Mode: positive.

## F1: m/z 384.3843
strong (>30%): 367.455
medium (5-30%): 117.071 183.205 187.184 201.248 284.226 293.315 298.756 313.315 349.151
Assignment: Best ion formula, uncertain: C24H50NO2+. Some main peaks are unassigned, so the spectrum may be mixed. RT = 12.4 min

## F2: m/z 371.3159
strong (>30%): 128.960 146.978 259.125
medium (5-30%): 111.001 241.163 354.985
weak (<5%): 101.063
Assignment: The ion is C22H43O4+. This scan alone may not settle the call. Some main peaks are unassigned, so the spectrum may be mixed. RT = 12.1 min

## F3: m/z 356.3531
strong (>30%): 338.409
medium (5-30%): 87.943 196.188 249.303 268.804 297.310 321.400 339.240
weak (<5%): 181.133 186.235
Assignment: Best ion formula, uncertain: C22H46NO2+. Some main peaks are unassigned, so the spectrum may be mixed. RT = 11.8 min

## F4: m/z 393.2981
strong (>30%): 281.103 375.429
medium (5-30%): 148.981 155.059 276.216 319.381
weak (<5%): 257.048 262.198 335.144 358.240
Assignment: The ion is C22H42NaO4+. This ion alone may not settle the call. Some main peaks are unassigned, so the spectrum may be mixed. RT = 12.1 min

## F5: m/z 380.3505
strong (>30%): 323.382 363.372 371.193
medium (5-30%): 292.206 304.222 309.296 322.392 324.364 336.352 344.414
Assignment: Best ion formula, uncertain: C22H47NNaO2+. This ion alone may not settle the call. Some main peaks are unassigned, so the spectrum may be mixed. RT = 13.0 min

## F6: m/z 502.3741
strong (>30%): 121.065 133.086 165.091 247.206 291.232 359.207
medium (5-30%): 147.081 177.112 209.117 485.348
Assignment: [M+NH4]+ of C27H48O7; a weak lead is CCCCCCCCCc1ccc(OCCOCCOCCOCCOCCOCCO)cc1 or something close to it. Confidence 0.51. RT = 12.7 min.
Possible structures for C27H48O7 [M+NH4]+ (probability): CCCCCCCCCc1ccc(OCCOCCOCCOCCOCCOCCO)cc1, p=0.37; CCCCCCC(C)(C)c1ccc(OCCOCCOCCOCCOCCOCCO)cc1, p=0.29; CCC(C)CCC(CC)c1ccc(OCCOCCOCCOCCOCCOCCO)cc1, p=0.04; not listed, p=0.30
Assigned peaks: 485.348 C27H49O7+ (loss of NH3); 359.207 C18H31O7+; 247.206 C17H27O+; 209.117 C12H17O3+; 165.091 C10H13O2+; 147.081 C10H11O+; 121.065 C8H9O+

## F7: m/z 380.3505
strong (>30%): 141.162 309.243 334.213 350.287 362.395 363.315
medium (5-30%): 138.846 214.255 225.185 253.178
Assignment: Best ion formula, uncertain: C22H47NNaO2+. This ion alone may not settle the call. Some main peaks are unassigned, so the spectrum may be mixed. RT = 12.4 min

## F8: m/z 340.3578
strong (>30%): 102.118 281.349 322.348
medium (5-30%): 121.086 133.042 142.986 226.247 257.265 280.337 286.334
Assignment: Best ion formula, uncertain: C22H46NO+. Some main peaks are unassigned, so the spectrum may be mixed. RT = 12.5 min

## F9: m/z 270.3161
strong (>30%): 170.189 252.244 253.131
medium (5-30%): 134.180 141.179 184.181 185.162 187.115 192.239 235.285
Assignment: Best ion formula, uncertain: C18H40N+. Some main peaks are unassigned, so the spectrum may be mixed. RT = 12.3 min

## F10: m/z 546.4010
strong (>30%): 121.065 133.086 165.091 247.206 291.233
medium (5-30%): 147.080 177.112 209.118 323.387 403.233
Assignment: [M+NH4]+ of C29H52O8; a weak lead is CCCCCCCCCc1ccc(OCCOCCOCCOCCOCCOCCOCCO)cc1 or something close to it. Confidence 0.51. RT = 12.9 min.
Possible structures for C29H52O8 [M+NH4]+ (probability): CCCCCCCCCc1ccc(OCCOCCOCCOCCOCCOCCOCCO)cc1, p=0.21; CCCCCCC(C)(C)c1ccc(OCCOCCOCCOCCOCCOCCOCCO)cc1, p=0.17; not listed, p=0.62
Assigned peaks: 403.233 C20H35O8+; 291.233 C19H31O2+; 247.206 C17H27O+; 209.118 C12H17O3+; 165.091 C10H13O2+; 147.080 C10H11O+; 121.065 C8H9O+

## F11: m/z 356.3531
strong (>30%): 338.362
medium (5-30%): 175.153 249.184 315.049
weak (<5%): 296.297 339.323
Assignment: Best ion formula, uncertain: C22H46NO2+. Some main peaks are unassigned, so the spectrum may be mixed. RT = 12.6 min

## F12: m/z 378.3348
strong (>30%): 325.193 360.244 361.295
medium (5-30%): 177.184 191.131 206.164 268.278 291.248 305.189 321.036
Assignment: The ion is C22H45NNaO2+. This ion alone may not settle the call. Some main peaks are unassigned, so the spectrum may be mixed. RT = 13.0 min

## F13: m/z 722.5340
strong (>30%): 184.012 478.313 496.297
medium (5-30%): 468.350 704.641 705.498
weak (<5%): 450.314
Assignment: Best ion formula, uncertain: C38H77NO9P+. This scan alone may not settle the call. RT = 13.1 min

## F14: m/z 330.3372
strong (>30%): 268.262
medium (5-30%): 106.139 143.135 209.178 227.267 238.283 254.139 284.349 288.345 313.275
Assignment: Best ion formula, uncertain: C20H44NO2+. RT = 12.7 min

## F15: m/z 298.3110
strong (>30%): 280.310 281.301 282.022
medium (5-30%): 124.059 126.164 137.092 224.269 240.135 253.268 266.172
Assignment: Best ion formula, uncertain: C19H40NO+. Some main peaks are unassigned, so the spectrum may be mixed. RT = 12.0 min

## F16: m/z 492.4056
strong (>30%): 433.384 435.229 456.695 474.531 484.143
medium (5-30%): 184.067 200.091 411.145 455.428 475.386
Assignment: Best ion formula, uncertain: C30H54NO4+. Some main peaks are unassigned, so the spectrum may be mixed. RT = 11.9 min

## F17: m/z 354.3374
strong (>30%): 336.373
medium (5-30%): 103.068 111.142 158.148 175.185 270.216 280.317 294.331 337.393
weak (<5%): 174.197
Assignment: Best ion formula, uncertain: C22H44NO2+. This scan alone may not settle the call. Some main peaks are unassigned, so the spectrum may be mixed. RT = 13.0 min

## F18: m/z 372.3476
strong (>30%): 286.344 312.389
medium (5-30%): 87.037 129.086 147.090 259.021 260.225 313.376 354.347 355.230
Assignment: Best ion formula, uncertain: C22H46NO3+. Some main peaks are unassigned, so the spectrum may be mixed. RT = 12.0 min

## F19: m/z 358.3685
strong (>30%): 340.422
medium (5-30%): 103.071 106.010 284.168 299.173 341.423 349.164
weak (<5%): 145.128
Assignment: Best ion formula, uncertain: C22H48NO2+. Some main peaks are unassigned, so the spectrum may be mixed. RT = 12.0 min

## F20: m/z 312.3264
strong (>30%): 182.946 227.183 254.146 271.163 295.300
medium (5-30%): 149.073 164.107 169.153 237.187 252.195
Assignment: The ion is C20H42NO+. Some main peaks are unassigned, so the spectrum may be mixed. RT = 12.7 min

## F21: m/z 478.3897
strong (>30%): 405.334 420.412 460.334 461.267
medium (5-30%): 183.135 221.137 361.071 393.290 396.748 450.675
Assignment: Best ion formula, uncertain: C29H52NO4+. This scan alone may not settle the call. Some main peaks are unassigned, so the spectrum may be mixed. RT = 11.9 min

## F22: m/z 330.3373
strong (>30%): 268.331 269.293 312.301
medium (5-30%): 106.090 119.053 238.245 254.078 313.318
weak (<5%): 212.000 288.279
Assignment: Best ion formula, uncertain: C20H44NO2+. This scan alone may not settle the call. Some main peaks are unassigned, so the spectrum may be mixed. RT = 11.9 min

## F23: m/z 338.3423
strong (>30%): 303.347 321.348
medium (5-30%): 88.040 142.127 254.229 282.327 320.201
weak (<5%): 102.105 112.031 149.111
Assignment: The ion is C22H44NO+. This scan alone may not settle the call. Some main peaks are unassigned, so the spectrum may be mixed. RT = 12.8 min

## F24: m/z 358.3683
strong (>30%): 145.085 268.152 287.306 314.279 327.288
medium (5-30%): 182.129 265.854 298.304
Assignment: Best ion formula, uncertain: C22H48NO2+. RT = 12.5 min

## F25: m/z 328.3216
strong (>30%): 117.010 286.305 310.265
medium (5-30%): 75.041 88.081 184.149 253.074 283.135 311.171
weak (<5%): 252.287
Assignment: Best ion formula, uncertain: C20H42NO2+. Some main peaks are unassigned, so the spectrum may be mixed. RT = 12.8 min

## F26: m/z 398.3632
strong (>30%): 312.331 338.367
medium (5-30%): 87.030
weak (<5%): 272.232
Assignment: Best ion formula, uncertain: C24H48NO3+. This scan alone may not settle the call. Some main peaks are unassigned, so the spectrum may be mixed. RT = 12.1 min

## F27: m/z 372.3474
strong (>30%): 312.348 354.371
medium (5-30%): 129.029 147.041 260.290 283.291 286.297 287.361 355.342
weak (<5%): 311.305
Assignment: The ion is C22H46NO3+. This scan alone may not settle the call. Some main peaks are unassigned, so the spectrum may be mixed. RT = 12.7 min

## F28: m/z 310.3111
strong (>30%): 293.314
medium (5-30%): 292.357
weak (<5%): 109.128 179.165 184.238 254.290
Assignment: The ion is C20H40NO+. This scan alone may not settle the call. Some main peaks are unassigned, so the spectrum may be mixed. RT = 12.1 min

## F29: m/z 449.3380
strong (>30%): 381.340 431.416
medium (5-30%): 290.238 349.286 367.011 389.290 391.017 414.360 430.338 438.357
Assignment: Best ion formula, uncertain: C26H45N2O4+. This scan alone may not settle the call. Some main peaks are unassigned, so the spectrum may be mixed. RT = 11.9 min

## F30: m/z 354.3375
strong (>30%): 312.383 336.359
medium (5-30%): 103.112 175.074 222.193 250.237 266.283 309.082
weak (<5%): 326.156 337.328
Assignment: Best ion formula, uncertain: C22H44NO2+. This scan alone may not settle the call. Some main peaks are unassigned, so the spectrum may be mixed. RT = 11.8 min

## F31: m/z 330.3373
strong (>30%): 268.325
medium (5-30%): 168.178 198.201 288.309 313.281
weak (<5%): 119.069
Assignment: Best ion formula, uncertain: C20H44NO2+. Some main peaks are unassigned, so the spectrum may be mixed. RT = 12.4 min

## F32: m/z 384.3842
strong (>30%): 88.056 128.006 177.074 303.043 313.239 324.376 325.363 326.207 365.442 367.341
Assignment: Best ion formula, uncertain: C24H50NO2+. Some main peaks are unassigned, so the spectrum may be mixed. RT = 12.1 min

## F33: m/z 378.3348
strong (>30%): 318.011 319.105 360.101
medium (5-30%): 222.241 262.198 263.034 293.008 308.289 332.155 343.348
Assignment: Best ion formula, uncertain: C22H45NNaO2+. This ion alone may not settle the call. Some main peaks are unassigned, so the spectrum may be mixed. RT = 12.0 min

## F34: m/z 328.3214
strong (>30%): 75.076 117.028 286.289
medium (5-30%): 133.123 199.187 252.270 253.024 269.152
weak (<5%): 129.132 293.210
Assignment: The ion is C20H42NO2+. RT = 12.5 min

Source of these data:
Sample origin: Homo sapiens
Mass spectrometer: LTQ Orbitrap Velos
Material: cells
Strain: HEK293T
Time: 48 h
Dataset: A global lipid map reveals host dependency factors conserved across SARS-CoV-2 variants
